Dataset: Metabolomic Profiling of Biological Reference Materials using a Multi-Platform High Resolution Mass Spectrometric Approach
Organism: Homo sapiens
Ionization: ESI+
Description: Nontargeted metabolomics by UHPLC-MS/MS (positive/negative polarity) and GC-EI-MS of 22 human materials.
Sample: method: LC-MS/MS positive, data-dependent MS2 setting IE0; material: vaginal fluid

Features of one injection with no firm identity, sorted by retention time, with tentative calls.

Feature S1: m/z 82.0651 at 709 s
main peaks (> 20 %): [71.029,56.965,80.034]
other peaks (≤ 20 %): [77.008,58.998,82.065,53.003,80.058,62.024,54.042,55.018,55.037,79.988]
Ion formula C5H8N+; adduct and structure open. Another ion of the same compound would help confirm this. Some main peaks are unassigned, so the spectrum may be mixed.

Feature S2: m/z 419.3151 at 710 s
main peaks (> 20 %): [71.086 [C5H11+],149.023 [C8H5O3+],85.101 [C6H13+],57.070 [C4H9+]]
other peaks (≤ 20 %): [127.149 [C9H19+],184.074,308.731]
C26H43O4+; most likely C26H42O4 as [M+H]+. No structure assigned. Class: Benzene and substituted derivatives.
Candidates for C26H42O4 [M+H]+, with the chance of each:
- Diisononyl phthalate, CC(C)CCCCCCOC(=O)c1ccccc1C(=O)OCCCCCCC(C)C: 30%
- Bis(3,5,5-trimethylhexyl) phthalate, CC(CCOC(=O)c1ccccc1C(=O)OCCC(C)CC(C)(C)C)CC(C)(C)C: 5%
- bis(2,4-dimethylheptyl) benzene-1,2-dicarboxylate, CCCC(C)CC(C)COC(=O)c1ccccc1C(=O)OCC(C)CC(C)CCC: 3%
- something else: 62%

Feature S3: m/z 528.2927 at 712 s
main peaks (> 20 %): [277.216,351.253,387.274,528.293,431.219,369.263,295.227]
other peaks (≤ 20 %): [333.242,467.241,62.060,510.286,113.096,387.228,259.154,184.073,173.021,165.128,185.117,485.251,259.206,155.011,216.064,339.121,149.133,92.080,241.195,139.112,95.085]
Mass differences fit C2H8NO4P to 387.274. Tentative formulas, best first: C23H47NO10P+ (score 0.51, explains 92%); C28H43NNaO7+ (score 0.12, explains 92%). Assuming C23H47NO10P+: fragments: 485.251 C21H42O10P+, 467.241 C21H40O9P+, 431.219 C21H36O7P+, 387.274 C21H39O6+, 369.263 C21H37O5+, 351.253 C21H35O4+, 339.121 C13H24O8P+, 333.242 C21H33O3+, 295.227 C18H31O3+, 277.216 C18H29O2+, 259.206 C18H27O+, 259.154 C13H23O5+, 241.195 C18H25+, 216.064 C5H15NO6P+, 185.117 C10H17O3+, 184.073 C5H15NO4P+, 173.021 C3H10O6P+, 165.128 C11H17O+, 155.011 C3H8O5P+, 149.133 C11H17+, 139.112 C9H15O+, 113.096 C7H13O+, 95.085 C7H11+, 62.060 C2H8NO+.

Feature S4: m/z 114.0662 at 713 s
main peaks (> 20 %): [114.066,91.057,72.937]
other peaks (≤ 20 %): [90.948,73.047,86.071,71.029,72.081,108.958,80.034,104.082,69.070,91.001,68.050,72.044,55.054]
Ion formula probably C4H8N3O+. This spectrum alone may not be enough to confirm it.

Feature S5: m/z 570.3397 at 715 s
main peaks (> 20 %): [184.073 [C5H15NO4P+],104.107 [C5H14NO+],570.340 [C26H53NO10P+ precursor]]
other peaks (≤ 20 %): [552.332,86.096 [C5H12N+],60.081]
Tentatively the lipid LPC 18:1;O3 (C26H52NO10P, [M+H]+).

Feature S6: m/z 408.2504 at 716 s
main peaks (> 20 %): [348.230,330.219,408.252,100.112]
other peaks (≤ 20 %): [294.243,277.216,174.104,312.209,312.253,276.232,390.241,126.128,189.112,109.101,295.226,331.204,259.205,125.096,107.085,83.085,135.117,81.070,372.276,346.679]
Mass differences fit C2H4O2 to 348.230. Tentative formulas, best first: C19H39NO6P+ (score 0.83, explains 97%). Top candidate: [M+H]+ of C19H38NO6P. Assuming C19H39NO6P+: fragment formulas: 390.241 C19H37NO5P+, 348.230 C17H35NO4P+, 330.219 C17H33NO3P+, 312.253 C18H34NO3+, 294.243 C18H32NO2+, 277.216 C18H29O2+, 276.232 C18H30NO+, 100.112 C6H14N+.

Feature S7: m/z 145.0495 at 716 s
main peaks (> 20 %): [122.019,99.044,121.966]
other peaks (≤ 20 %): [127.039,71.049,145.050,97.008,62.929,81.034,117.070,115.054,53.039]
Ion formula C6H9O4+; adduct and structure open. May be an in-source fragment. Some main peaks are unassigned, so the spectrum may be mixed.

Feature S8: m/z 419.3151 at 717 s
main peaks (> 20 %): [71.086 [C5H11+],149.023 [C8H5O3+],85.101 [C6H13+],57.070 [C4H9+]]
other peaks (≤ 20 %): [243.099,394.172,174.134,158.082,188.881]
C26H43O4+; most likely C26H42O4 as [M+H]+. No structure assigned. Class: Benzene and substituted derivatives.
Candidates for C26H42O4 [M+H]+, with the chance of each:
- Diisononyl phthalate, CC(C)CCCCCCOC(=O)c1ccccc1C(=O)OCCCCCCC(C)C: 30%
- Bis(3,5,5-trimethylhexyl) phthalate, CC(CCOC(=O)c1ccccc1C(=O)OCCC(C)CC(C)(C)C)CC(C)(C)C: 5%
- bis(2,4-dimethylheptyl) benzene-1,2-dicarboxylate, CCCC(C)CC(C)COC(=O)c1ccccc1C(=O)OCC(C)CC(C)CCC: 3%
- something else: 62%

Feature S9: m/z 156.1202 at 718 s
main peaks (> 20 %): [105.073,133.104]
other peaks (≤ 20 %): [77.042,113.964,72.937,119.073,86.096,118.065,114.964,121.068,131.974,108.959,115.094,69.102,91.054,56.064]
Unknown.

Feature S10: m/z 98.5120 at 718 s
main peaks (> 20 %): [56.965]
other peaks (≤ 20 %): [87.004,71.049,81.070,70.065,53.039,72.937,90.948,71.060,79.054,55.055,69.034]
No confident match or formula.

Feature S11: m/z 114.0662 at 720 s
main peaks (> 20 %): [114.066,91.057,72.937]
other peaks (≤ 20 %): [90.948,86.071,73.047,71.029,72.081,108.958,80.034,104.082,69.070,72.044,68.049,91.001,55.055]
Ion formula probably C4H8N3O+. This spectrum alone may not be enough to confirm it.

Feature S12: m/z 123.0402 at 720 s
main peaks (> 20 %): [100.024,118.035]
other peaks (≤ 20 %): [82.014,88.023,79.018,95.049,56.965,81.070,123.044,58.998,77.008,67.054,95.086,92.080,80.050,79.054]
Reads as magnesium adduct ion (MgC4H7N2O+).

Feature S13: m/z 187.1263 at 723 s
main peaks (> 20 %): [187.126 [C9H19N2S+ precursor],88.021 [C3H6NS+]]
other peaks (≤ 20 %): [83.085 [C6H11+],105.048 [C3H9N2S+],159.114,57.050,60.062]
Likely 3-cyclohexyl-1,1-dimethylthiourea, CN(C)C(=S)NC1CCCCC1 (C9H18N2S, [M+H]+).
Candidates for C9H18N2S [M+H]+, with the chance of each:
- 3-cyclohexyl-1,1-dimethylthiourea, CN(C)C(=S)NC1CCCCC1: 74%
- something else: 26%

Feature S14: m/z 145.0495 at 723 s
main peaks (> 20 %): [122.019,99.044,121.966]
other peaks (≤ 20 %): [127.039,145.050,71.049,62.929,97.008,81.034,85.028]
Ion formula C6H9O4+; adduct and structure open. May be an in-source fragment. Some main peaks are unassigned, so the spectrum may be mixed.

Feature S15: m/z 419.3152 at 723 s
main peaks (> 20 %): [71.086 [C5H11+],149.023 [C8H5O3+],85.101 [C6H13+],57.070 [C4H9+]]
other peaks (≤ 20 %): [273.080,135.172]
C26H43O4+; most likely C26H42O4 as [M+H]+. No structure assigned. Class: Benzene and substituted derivatives.
Candidates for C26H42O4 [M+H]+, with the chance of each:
- Diisononyl phthalate, CC(C)CCCCCCOC(=O)c1ccccc1C(=O)OCCCCCCC(C)C: 30%
- Bis(3,5,5-trimethylhexyl) phthalate, CC(CCOC(=O)c1ccccc1C(=O)OCCC(C)CC(C)(C)C)CC(C)(C)C: 5%
- bis(2,4-dimethylheptyl) benzene-1,2-dicarboxylate, CCCC(C)CC(C)COC(=O)c1ccccc1C(=O)OCC(C)CC(C)CCC: 3%
- something else: 62%

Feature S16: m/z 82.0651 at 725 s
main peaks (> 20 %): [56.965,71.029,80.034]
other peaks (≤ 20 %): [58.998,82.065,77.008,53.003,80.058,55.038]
Ion formula C5H8N+; adduct and structure open. Another ion of the same compound would help confirm this. Some main peaks are unassigned, so the spectrum may be mixed.

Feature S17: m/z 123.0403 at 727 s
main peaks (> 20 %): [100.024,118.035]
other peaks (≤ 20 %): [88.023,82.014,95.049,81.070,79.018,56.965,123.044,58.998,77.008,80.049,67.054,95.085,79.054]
Reads as magnesium adduct ion (MgC4H7N2O+).

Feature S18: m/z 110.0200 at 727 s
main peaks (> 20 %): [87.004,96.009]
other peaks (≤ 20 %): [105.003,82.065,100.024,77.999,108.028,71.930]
Reads as magnesium adduct ion (MgC2H4N3O+).

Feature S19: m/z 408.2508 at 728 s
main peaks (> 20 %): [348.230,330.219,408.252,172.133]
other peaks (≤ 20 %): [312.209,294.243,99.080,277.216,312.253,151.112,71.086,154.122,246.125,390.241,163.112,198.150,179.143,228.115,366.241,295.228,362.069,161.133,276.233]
Mass differences fit C2H4O2 to 348.230. Tentative formulas, best first: C19H39NO6P+ (score 0.84, explains 92%). Top candidate: [M+H]+ of C19H38NO6P. Assuming C19H39NO6P+: assigned ions: 390.241 C19H37NO5P+, 348.230 C17H35NO4P+, 330.219 C17H33NO3P+, 312.253 C18H34NO3+, 294.243 C18H32NO2+, 277.216 C18H29O2+, 246.125 C11H21NO3P+, 172.133 C9H18NO2+, 163.112 C11H15O+, 154.122 C9H16NO+, 151.112 C10H15O+, 99.080 C6H11O+, 71.086 C5H11+.
